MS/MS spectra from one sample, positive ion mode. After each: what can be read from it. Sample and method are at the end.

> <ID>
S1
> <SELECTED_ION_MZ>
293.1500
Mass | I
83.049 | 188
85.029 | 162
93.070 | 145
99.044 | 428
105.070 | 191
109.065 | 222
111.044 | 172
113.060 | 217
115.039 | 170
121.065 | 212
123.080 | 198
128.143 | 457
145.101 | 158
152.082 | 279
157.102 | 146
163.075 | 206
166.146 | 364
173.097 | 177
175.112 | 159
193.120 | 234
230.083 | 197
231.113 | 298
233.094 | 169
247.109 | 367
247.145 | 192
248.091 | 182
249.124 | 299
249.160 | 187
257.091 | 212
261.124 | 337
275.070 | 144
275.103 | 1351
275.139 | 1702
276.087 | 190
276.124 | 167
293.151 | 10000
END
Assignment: Neutral losses: H2O to 275.139, CH4O to 261.124, CH2O2 to 247.145, C2H6O to 247.109. Tentative composition C15H21N2O4+. (p = 0.57). Retention 0.7 min.

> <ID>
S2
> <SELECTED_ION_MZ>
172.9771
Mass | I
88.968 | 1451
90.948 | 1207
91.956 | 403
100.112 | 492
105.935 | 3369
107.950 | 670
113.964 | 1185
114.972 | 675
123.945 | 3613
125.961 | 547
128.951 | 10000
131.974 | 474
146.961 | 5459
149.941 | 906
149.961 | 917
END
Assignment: Reads as inorganic or metal-containing ion. (p = 0.80). Retention 0.8 min.

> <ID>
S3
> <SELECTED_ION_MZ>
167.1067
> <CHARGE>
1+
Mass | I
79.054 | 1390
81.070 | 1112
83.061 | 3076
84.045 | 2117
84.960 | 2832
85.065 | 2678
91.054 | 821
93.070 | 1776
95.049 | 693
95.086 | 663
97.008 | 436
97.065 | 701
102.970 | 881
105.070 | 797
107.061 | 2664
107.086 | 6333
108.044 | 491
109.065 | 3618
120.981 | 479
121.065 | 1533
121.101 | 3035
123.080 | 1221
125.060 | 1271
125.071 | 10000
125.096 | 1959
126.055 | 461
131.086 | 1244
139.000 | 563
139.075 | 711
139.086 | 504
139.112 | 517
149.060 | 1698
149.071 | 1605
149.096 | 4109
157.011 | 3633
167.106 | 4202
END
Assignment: Neutral losses: H2O to 149.096, C2H2O to 125.096, CH2O2 to 121.101, C2H4O2 to 107.086. Likely formula C10H14O2 ([M+H]+, ion C10H15O2+). (p = 0.78). Retention 0.9 min.

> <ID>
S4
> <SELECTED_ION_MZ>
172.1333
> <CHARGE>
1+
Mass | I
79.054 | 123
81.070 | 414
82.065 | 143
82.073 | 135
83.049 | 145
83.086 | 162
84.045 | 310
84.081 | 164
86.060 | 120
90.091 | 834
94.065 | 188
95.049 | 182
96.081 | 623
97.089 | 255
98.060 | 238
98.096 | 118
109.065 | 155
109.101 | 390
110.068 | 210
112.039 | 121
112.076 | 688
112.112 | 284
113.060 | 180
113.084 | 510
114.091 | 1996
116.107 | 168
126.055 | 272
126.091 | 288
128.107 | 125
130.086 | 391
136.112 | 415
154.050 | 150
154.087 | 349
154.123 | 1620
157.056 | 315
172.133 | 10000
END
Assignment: Neutral losses: H2O to 154.123, 2 H2O to 136.112, C3H6 to 130.086, C3H9NO2 to 81.070. Composition C9H18NO2+; not identified further. This scan alone may not settle the call. (p = 0.98). Retention 0.9 min.

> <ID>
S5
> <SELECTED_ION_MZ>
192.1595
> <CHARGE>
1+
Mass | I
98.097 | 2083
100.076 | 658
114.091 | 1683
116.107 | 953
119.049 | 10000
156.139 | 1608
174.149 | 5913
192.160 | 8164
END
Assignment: Neutral losses: H2O to 174.149, 2 H2O to 156.139. [M+H]+ of C9H21NO3, probably Triisopropanolamine, CC(O)CN(CC(C)O)CC(C)O. Likely class: Organonitrogen compounds. (p = 0.71). Retention 0.9 min.
Structure candidates for C9H21NO3 [M+H]+, most likely first: Triisopropanolamine, CC(O)CN(CC(C)O)CC(C)O, p=71%; none of these, p=29%

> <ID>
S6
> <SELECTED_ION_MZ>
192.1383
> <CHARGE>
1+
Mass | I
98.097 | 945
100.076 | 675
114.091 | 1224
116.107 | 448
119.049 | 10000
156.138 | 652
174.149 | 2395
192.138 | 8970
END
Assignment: Neutral losses: C6H6 to 114.091. [M+H]+ of C12H17NO, probably DEET, CCN(CC)C(=O)c1cccc(C)c1. Likely class: Benzene and substituted derivatives. (p = 0.78). Retention 0.9 min.
Structure candidates for C12H17NO [M+H]+, most likely first: DEET, CCN(CC)C(=O)c1cccc(C)c1, p=78%; N,N-diethyl-4-methylbenzamide, CCN(CC)C(=O)c1ccc(C)cc1, p=5%; none of these, p=17%

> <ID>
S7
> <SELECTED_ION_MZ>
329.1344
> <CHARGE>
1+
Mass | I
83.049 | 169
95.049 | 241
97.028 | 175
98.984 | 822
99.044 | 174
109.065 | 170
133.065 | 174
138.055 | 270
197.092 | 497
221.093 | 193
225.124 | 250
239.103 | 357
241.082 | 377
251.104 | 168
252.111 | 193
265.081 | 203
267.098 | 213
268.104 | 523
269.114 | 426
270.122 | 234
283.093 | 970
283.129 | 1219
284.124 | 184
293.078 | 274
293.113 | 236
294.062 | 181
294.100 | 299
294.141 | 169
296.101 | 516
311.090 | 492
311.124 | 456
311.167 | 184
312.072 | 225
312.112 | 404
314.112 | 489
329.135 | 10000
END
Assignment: Neutral losses: H2O to 311.124, CH2O2 to 283.129, C2H6O to 283.093, C5H8O4 to 197.092. Tentative composition C14H21N2O7+. (p = 0.90). Retention 0.9 min.
Structure candidates, most likely first: CC=C(NC1=C(OC)C(=NCC(=O)O)CC(O)(CO)C1)C(=O)O as [M+H]+, p=19%; CC=C(N=C1CC(O)(CO)CC(NCC(=O)O)=C1OC)C(=O)O as [M+H]+, p=7%; Porphyra-334, COC1=C(NC(C(=O)O)C(C)O)CC(O)(CO)CC1=NCC(=O)O as [M+H-H2O]+, p=3%; none of these, p=71%

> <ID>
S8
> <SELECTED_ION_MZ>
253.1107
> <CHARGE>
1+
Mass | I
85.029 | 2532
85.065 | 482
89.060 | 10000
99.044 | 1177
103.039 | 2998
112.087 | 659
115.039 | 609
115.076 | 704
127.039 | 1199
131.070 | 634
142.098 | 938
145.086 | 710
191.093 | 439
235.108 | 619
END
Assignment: By mass alone: 145.086 C7H13O3+, 142.098 C6H12N3O+, 115.076 C6H11O2+, 103.039 C4H7O3+, 89.060 C4H9O2+. Often a marker: 89.060 (polyethylene glycol unit); isomers are possible. Candidate ion formulas, none certain: C10H21O5S+ (score 0.12, explains 80%). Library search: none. Retention 0.9 min.

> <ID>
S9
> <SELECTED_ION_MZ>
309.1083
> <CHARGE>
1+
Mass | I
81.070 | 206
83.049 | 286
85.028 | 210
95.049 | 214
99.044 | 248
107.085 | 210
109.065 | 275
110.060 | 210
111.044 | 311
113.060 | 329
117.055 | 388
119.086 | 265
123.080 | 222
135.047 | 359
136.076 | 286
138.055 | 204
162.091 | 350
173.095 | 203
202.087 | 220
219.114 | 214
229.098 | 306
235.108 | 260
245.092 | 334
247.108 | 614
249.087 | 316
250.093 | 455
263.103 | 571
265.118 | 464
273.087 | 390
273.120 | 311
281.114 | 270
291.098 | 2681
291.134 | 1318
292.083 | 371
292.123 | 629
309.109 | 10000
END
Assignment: Neutral losses: H2O to 291.098, 2 H2O to 273.087, CO2 to 265.118, CH2O2 to 263.103. Likely formula C14H16N2O6 ([M+H]+, ion C14H17N2O6+). (p = 0.86). Retention 1.0 min.

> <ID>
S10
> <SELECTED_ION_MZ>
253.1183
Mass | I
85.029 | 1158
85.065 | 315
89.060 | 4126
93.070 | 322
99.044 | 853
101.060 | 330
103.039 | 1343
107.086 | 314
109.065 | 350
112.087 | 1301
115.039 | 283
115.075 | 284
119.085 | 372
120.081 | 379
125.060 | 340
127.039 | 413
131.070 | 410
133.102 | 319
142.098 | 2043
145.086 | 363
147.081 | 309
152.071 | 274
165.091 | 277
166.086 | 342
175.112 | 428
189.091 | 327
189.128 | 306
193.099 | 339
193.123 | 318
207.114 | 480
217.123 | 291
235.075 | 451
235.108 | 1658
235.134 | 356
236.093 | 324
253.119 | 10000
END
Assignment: Neutral losses: H2O to 235.108, CH2O2 to 207.114. Tentative composition C12H17N2O4+. (p = 0.52). Retention 1.0 min.

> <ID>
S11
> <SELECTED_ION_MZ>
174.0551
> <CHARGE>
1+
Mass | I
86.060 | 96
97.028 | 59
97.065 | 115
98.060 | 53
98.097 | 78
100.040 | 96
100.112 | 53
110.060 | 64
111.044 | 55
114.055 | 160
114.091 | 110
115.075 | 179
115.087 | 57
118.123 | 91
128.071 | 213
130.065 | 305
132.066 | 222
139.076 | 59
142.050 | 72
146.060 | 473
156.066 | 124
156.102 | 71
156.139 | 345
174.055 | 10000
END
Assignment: Neutral losses: CO to 146.060, CO2 to 130.065. Likely formula C10H7NO2 ([M+H]+, ion C10H8NO2+). Retention 1.0 min.

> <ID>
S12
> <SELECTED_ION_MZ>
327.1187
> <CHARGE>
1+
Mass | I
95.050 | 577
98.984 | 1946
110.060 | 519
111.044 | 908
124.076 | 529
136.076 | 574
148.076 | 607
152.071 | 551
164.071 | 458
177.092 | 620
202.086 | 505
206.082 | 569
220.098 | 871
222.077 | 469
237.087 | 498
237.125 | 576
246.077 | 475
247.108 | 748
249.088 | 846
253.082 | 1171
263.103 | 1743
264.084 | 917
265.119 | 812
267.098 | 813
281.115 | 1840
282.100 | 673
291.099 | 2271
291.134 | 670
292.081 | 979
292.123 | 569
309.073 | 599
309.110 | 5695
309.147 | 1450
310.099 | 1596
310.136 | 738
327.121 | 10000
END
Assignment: Neutral losses: H2O + NH3 to 292.081, 2 H2O to 291.099, C2H4O2 to 267.098, CH2O2 + H2O to 263.103. By mass alone: 152.071 C8H10NO2+, 136.076 C8H10NO+, 124.076 C7H10NO+, 111.044 C6H7O2+, 95.050 C6H7O+. No formula scored well. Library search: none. Retention 1.0 min.

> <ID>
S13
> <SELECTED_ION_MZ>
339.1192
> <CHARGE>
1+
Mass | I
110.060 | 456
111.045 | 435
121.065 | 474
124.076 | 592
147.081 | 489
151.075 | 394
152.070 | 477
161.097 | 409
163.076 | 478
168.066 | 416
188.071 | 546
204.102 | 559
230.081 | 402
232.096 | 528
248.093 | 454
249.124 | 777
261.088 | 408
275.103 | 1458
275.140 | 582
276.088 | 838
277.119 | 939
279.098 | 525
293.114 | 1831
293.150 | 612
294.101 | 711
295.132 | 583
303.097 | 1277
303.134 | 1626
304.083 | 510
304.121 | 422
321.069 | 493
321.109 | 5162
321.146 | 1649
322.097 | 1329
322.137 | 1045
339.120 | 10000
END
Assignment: Neutral losses: H2O to 321.109, 2 H2O to 303.097, CH2O2 to 293.114, CH2O2 + H2O to 275.103. Likely formula C15H18N2O7 ([M+H]+, ion C15H19N2O7+). (p = 0.85). Retention 1.0 min.

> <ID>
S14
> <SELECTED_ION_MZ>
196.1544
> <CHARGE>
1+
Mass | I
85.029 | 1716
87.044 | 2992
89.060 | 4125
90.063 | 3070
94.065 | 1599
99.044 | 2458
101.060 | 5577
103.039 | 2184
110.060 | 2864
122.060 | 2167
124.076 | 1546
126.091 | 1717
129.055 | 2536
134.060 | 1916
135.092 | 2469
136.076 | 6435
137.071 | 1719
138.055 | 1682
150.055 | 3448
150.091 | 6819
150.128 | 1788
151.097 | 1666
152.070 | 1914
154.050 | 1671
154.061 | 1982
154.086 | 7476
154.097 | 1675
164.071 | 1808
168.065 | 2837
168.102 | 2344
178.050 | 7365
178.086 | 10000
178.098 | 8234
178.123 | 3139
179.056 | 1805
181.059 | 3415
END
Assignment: Tentative composition C8H22NO4+. This scan alone may not settle the call. Retention 1.0 min.

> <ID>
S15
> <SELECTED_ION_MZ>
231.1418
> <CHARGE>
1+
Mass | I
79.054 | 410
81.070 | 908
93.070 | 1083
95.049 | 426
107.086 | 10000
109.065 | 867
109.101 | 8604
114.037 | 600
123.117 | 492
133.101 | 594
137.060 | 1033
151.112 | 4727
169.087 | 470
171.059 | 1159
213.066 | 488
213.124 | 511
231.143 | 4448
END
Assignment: Composition C12H23O2S+; not identified further. This scan alone may not settle the call. (p = 0.97). Retention 1.0 min.

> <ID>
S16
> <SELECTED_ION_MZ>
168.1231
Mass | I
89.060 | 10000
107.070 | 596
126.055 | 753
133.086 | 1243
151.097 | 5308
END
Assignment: Neutral losses: NH3 to 151.097, H2O + NH3 to 133.086. [M+NH4]+ of C6H14O4, probably Triethylene glycol, OCCOCCOCCO. Likely class: Organooxygen compounds. (p = 0.81). Retention 1.0 min.
Structure candidates for C6H14O4 [M+NH4]+, most likely first: Triethylene glycol, OCCOCCOCCO, p=81%; none of these, p=19%

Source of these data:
Source given for the study: environmental samples
MS platform: Q Exactive
Study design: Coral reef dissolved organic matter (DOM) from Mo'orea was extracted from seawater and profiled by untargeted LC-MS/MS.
Material: seawater DOM (PPL extract)
Setting: coral reef, Mo'orea
Method: Q Exactive LC-MS/MS, PPL extract
Dataset: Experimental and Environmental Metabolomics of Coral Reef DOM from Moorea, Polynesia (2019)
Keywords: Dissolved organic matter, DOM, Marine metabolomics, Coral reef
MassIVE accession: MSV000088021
